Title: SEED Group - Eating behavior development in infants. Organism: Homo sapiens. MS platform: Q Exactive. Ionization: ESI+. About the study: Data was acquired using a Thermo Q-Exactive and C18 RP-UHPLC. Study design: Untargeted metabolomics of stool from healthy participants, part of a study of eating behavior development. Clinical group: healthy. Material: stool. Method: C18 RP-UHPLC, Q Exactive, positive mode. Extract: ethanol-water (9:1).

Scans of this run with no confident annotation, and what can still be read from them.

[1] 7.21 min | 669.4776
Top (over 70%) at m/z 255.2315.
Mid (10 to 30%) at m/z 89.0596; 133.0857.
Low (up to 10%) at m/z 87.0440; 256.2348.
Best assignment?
Ion formula probably C34H69O12+. This ion alone may not settle the call. Estimated probability 0.61.
Peak formulas, by exact mass: m/z 89.0596 C4H9O2+; m/z 255.2315 C16H31O2+

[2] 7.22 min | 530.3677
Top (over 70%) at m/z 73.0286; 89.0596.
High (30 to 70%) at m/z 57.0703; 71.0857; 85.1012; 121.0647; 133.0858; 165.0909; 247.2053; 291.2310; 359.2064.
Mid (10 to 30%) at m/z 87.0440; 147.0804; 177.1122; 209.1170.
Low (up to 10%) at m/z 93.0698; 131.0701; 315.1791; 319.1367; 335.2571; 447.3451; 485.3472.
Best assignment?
Tentatively CCCCCCCCc1ccc(OCCOCCOCCOCCOCCOCCOCC=O)cc1 or a related isomer (C28H48O8, [M+NH4]+). Estimated probability 0.51.
Peak formulas, by exact mass: m/z 57.0703 C4H9+; m/z 71.0857 C5H11+; m/z 73.0286 C3H5O2+; m/z 85.1012 C6H13+; m/z 87.0440 C4H7O2+; m/z 93.0698 C7H9+; m/z 121.0647 C8H9O+; m/z 131.0701 C6H11O3+; m/z 147.0804 C10H11O+; m/z 165.0909 C10H13O2+; m/z 209.1170 C12H17O3+; m/z 247.2053 C17H27O+; m/z 291.2310 C19H31O2+; m/z 315.1791 C16H27O6+; m/z 335.2571 C21H35O3+; m/z 359.2064 C18H31O7+; m/z 485.3472 C27H49O7+ (loss of CH3NO)

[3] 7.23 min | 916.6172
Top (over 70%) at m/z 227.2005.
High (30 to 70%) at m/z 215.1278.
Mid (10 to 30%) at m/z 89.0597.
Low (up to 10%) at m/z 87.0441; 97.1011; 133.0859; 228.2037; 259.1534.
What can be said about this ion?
Likely formula C45H86O17 ([M+NH4]+, ion C45H90NO17+). Estimated probability 0.77.
Peak formulas, by exact mass: m/z 87.0441 C4H7O2+; m/z 89.0597 C4H9O2+; m/z 215.1278 C11H19O4+; m/z 227.2005 C14H27O2+; m/z 259.1534 C13H23O5+
Possible structures for C45H86O17 [M+NH4]+ (probability): CCCCCCCCCCCC(=O)OCCOCCOCCOCCOCCOCCOCCOCCOCCOCCOCCOCCOC(=O)CCCCCCCC(=O)O (in silico): 15%; not listed: 85%

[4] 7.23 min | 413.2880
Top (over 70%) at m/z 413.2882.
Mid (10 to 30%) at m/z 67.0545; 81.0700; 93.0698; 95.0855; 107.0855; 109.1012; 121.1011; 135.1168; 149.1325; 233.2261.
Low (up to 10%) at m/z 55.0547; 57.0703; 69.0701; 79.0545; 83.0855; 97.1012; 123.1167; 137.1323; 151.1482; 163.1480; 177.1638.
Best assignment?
Ion formula probably C23H41O6+. Estimated probability 0.64.
Peak formulas, by exact mass: m/z 55.0547 C4H7+; m/z 57.0703 C4H9+; m/z 67.0545 C5H7+; m/z 69.0701 C5H9+; m/z 79.0545 C6H7+; m/z 81.0700 C6H9+; m/z 83.0855 C6H11+; m/z 93.0698 C7H9+; m/z 95.0855 C7H11+; m/z 97.1012 C7H13+; m/z 107.0855 C8H11+; m/z 109.1012 C8H13+; m/z 121.1011 C9H13+; m/z 123.1167 C9H15+; m/z 135.1168 C10H15+; m/z 137.1323 C10H17+; m/z 149.1325 C11H17+; m/z 151.1482 C11H19+; m/z 163.1480 C12H19+; m/z 177.1638 C13H21+; m/z 233.2261 C17H29+; m/z 413.2882 precursor
Possible structures for C23H40O6 [M+H]+ (probability): 2,4-diacetyloxyheptadec-16-enyl acetate, C=CCCCCCCCCCCCC(CC(COC(C)=O)OC(C)=O)OC(C)=O: 22%; not listed: 78%

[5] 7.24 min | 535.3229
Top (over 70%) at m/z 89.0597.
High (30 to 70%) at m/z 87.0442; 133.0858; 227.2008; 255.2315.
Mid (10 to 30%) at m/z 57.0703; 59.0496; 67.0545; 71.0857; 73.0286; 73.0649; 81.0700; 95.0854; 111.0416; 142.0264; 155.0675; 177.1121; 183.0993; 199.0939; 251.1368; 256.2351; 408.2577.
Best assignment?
Likely formula C28H48O8 ([M+Na]+, ion C28H48NaO8+). This ion alone may not settle the call. Estimated probability 0.80.
Peak formulas, by exact mass: m/z 57.0703 C4H9+; m/z 59.0496 C3H7O+; m/z 67.0545 C5H7+; m/z 71.0857 C5H11+; m/z 73.0286 C3H5O2+; m/z 73.0649 C4H9O+; m/z 81.0700 C6H9+; m/z 87.0442 C4H7O2+; m/z 95.0854 C7H11+; m/z 111.0416 C4H8NaO2+; m/z 142.0264 C6H6O4+•; m/z 155.0675 C6H12NaO3+; m/z 183.0993 C8H16NaO3+; m/z 199.0939 C8H16NaO4+; m/z 227.2008 C14H27O2+; m/z 255.2315 C16H31O2+

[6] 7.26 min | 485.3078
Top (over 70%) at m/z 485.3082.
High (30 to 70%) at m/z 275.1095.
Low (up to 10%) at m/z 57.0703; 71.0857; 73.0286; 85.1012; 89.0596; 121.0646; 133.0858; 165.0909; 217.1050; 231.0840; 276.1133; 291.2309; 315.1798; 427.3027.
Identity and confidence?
Likely formula C24H46O8 ([M+Na]+, ion C24H46NaO8+). Likely class: Carboxylic acids and derivatives. Estimated probability 0.88.
Peak formulas, by exact mass: m/z 71.0857 C5H11+; m/z 73.0286 C3H5O2+; m/z 89.0596 C4H9O2+; m/z 121.0646 C8H9O+; m/z 165.0909 C10H13O2+; m/z 275.1095 C10H20NaO7+; m/z 315.1798 C16H27O6+; m/z 427.3027 C22H44NaO6+ (loss of C2H2O2); m/z 485.3082 precursor
Possible structures for C24H46O8 [M+Na]+ (probability): CCCCCCCCCCCCCC(=O)OCCOCCOCCOCCOCC(=O)O (in silico): 21%; not listed: 79%

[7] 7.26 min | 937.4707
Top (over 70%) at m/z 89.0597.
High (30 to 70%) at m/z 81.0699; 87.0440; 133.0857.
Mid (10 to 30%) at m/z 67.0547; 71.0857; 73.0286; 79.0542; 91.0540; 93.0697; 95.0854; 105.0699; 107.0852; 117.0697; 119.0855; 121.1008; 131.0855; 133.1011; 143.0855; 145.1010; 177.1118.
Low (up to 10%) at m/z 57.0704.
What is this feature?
Fragments with one fitting formula: 145.1010 C11H13+, 143.0855 C11H11+, 131.0855 C10H11+, 121.1008 C9H13+, 119.0855 C9H11+, 117.0697 C9H9+, 107.0852 C8H11+, 105.0699 C8H9+, 95.0854 C7H11+, 93.0697 C7H9+, 91.0540 C7H7+, 89.0597 C4H9O2+, 87.0440 C4H7O2+, 81.0699 C6H9+, 79.0542 C6H7+, 73.0286 C3H5O2+, 71.0857 C5H11+, 67.0547 C5H7+, 57.0704 C4H9+. Commonly read as 91.0540 (benzyl or tropylium), 89.0597 (polyethylene glycol unit), though other structures fit.

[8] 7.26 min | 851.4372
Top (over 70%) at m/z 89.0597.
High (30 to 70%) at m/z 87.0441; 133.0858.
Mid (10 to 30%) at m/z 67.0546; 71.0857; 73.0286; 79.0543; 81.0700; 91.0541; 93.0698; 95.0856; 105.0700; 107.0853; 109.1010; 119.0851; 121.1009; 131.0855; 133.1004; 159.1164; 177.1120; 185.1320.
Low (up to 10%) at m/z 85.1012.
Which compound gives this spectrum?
Fragments with one fitting formula: 159.1164 C12H15+, 131.0855 C10H11+, 121.1009 C9H13+, 119.0851 C9H11+, 109.1010 C8H13+, 107.0853 C8H11+, 105.0700 C8H9+, 95.0856 C7H11+, 93.0698 C7H9+, 91.0541 C7H7+, 89.0597 C4H9O2+, 87.0441 C4H7O2+, 85.1012 C6H13+, 81.0700 C6H9+, 79.0543 C6H7+, 73.0286 C3H5O2+, 71.0857 C5H11+, 67.0546 C5H7+. Commonly read as 91.0541 (benzyl or tropylium), 89.0597 (polyethylene glycol unit), though other structures fit.

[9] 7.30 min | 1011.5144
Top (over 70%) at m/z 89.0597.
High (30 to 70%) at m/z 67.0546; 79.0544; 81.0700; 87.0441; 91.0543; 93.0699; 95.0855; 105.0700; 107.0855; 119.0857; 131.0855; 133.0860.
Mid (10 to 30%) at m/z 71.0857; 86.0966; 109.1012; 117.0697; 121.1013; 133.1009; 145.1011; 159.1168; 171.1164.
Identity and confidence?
Fragments with one fitting formula: 171.1164 C13H15+, 159.1168 C12H15+, 145.1011 C11H13+, 131.0855 C10H11+, 121.1013 C9H13+, 119.0857 C9H11+, 117.0697 C9H9+, 109.1012 C8H13+, 107.0855 C8H11+, 105.0700 C8H9+, 95.0855 C7H11+, 93.0699 C7H9+, 91.0543 C7H7+, 89.0597 C4H9O2+, 87.0441 C4H7O2+, 86.0966 C5H12N+, 81.0700 C6H9+, 79.0544 C6H7+, 71.0857 C5H11+, 67.0546 C5H7+. Commonly read as 91.0543 (benzyl or tropylium), 89.0597 (polyethylene glycol unit), 86.0966 (leucine or isoleucine immonium), though other structures fit.

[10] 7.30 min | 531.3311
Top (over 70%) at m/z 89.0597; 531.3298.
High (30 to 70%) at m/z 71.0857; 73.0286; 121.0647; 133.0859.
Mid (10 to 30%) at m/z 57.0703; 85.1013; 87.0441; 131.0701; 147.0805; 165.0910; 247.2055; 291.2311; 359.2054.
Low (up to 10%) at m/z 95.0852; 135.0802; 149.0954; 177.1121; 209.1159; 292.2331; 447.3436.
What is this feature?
Formula candidates: C31H47O7+ 0.86. If right, neutral C31H46O7, [M+H]+. Under C31H47O7+: fragments: 359.2054 C18H31O7+, 291.2311 C19H31O2+, 247.2055 C17H27O+, 165.0910 C10H13O2+, 149.0954 C10H13O+, 147.0805 C10H11O+, 135.0802 C9H11O+, 131.0701 C6H11O3+, 121.0647 C8H9O+, 95.0852 C7H11+, 87.0441 C4H7O2+, 85.1013 C6H13+, 73.0286 C3H5O2+, 71.0857 C5H11+, 57.0703 C4H9+.

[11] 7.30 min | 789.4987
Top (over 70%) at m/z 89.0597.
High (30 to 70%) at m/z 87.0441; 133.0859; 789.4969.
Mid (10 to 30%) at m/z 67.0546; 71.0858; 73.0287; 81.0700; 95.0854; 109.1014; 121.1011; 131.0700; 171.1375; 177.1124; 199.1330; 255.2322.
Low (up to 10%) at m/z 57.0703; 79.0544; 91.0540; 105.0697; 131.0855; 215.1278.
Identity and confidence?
Likely formula C39H74O14 ([M+Na]+, ion C39H74NaO14+). This ion alone may not settle the call. Estimated probability 0.80.
Peak formulas, by exact mass: m/z 57.0703 C4H9+; m/z 67.0546 C5H7+; m/z 71.0858 C5H11+; m/z 73.0287 C3H5O2+; m/z 79.0544 C6H7+; m/z 81.0700 C6H9+; m/z 87.0441 C4H7O2+; m/z 89.0597 C4H9O2+; m/z 91.0540 C7H7+; m/z 95.0854 C7H11+; m/z 105.0697 C8H9+; m/z 109.1014 C8H13+; m/z 121.1011 C9H13+; m/z 131.0700 C6H11O3+; m/z 131.0855 C10H11+; m/z 171.1375 C10H19O2+; m/z 177.1124 C8H17O4+; m/z 199.1330 C11H19O3+; m/z 215.1278 C11H19O4+; m/z 255.2322 C16H31O2+; m/z 789.4969 precursor

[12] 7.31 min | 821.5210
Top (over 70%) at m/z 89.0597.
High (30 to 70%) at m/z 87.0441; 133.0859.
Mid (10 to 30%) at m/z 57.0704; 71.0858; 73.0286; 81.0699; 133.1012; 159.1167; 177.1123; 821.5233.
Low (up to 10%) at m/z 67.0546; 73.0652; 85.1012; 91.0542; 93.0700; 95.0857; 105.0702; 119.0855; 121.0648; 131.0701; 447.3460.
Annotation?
Tentatively CCCCCCCC(=O)OCCOCCOCCOCCOCCOCCOCCOCCOCCOCCOCCOCCOC(=O)CCCCCCC or a related isomer (C40H78O15, [M+Na]+). This ion alone may not settle the call. Estimated probability 0.51.
Peak formulas, by exact mass: m/z 57.0704 C4H9+; m/z 67.0546 C5H7+; m/z 71.0858 C5H11+; m/z 73.0286 C3H5O2+; m/z 73.0652 C4H9O+; m/z 81.0699 C6H9+; m/z 85.1012 C6H13+; m/z 87.0441 C4H7O2+; m/z 89.0597 C4H9O2+; m/z 91.0542 C7H7+; m/z 93.0700 C7H9+; m/z 95.0857 C7H11+; m/z 105.0702 C8H9+; m/z 119.0855 C9H11+; m/z 121.0648 C8H9O+; m/z 131.0701 C6H11O3+; m/z 159.1167 C12H15+; m/z 177.1123 C8H17O4+; m/z 821.5233 precursor

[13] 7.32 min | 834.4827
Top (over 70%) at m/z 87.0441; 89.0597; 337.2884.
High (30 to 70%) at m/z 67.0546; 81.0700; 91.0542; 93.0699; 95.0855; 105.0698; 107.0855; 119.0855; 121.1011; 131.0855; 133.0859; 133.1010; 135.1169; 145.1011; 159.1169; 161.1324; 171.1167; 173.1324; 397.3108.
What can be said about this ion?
Fragments with one fitting formula: 173.1324 C13H17+, 171.1167 C13H15+, 161.1324 C12H17+, 159.1169 C12H15+, 145.1011 C11H13+, 135.1169 C10H15+, 131.0855 C10H11+, 121.1011 C9H13+, 119.0855 C9H11+, 107.0855 C8H11+, 105.0698 C8H9+, 95.0855 C7H11+, 93.0699 C7H9+, 91.0542 C7H7+, 89.0597 C4H9O2+, 87.0441 C4H7O2+, 81.0700 C6H9+, 67.0546 C5H7+. Commonly read as 91.0542 (benzyl or tropylium), 89.0597 (polyethylene glycol unit), though other structures fit.

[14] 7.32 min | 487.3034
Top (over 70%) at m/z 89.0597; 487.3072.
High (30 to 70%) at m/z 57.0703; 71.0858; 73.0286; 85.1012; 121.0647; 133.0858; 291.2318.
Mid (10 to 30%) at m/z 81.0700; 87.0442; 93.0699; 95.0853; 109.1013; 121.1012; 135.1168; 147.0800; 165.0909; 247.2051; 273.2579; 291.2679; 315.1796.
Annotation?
Formula candidates: C29H43O6+ 0.48. Fragments with one fitting formula: 135.1168 C10H15+, 121.1012 C9H13+, 121.0647 C8H9O+, 109.1013 C8H13+, 95.0853 C7H11+, 93.0699 C7H9+, 89.0597 C4H9O2+, 87.0442 C4H7O2+, 85.1012 C6H13+, 81.0700 C6H9+, 73.0286 C3H5O2+, 71.0858 C5H11+, 57.0703 C4H9+. Commonly read as 89.0597 (polyethylene glycol unit), though other structures fit.

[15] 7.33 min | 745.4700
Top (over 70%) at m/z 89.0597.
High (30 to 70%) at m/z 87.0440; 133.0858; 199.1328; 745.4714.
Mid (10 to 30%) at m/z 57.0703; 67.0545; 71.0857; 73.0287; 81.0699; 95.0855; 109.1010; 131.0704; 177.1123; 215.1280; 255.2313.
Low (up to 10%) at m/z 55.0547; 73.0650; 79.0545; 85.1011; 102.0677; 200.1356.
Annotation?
Ion formula probably C37H70NaO13+. This ion alone may not settle the call. Estimated probability 0.73.
Peak formulas, by exact mass: m/z 55.0547 C4H7+; m/z 57.0703 C4H9+; m/z 67.0545 C5H7+; m/z 71.0857 C5H11+; m/z 73.0287 C3H5O2+; m/z 73.0650 C4H9O+; m/z 79.0545 C6H7+; m/z 81.0699 C6H9+; m/z 85.1011 C6H13+; m/z 87.0440 C4H7O2+; m/z 89.0597 C4H9O2+; m/z 95.0855 C7H11+; m/z 109.1010 C8H13+; m/z 131.0704 C6H11O3+; m/z 177.1123 C8H17O4+; m/z 199.1328 C11H19O3+; m/z 215.1280 C11H19O4+; m/z 255.2313 C16H31O2+; m/z 745.4714 precursor
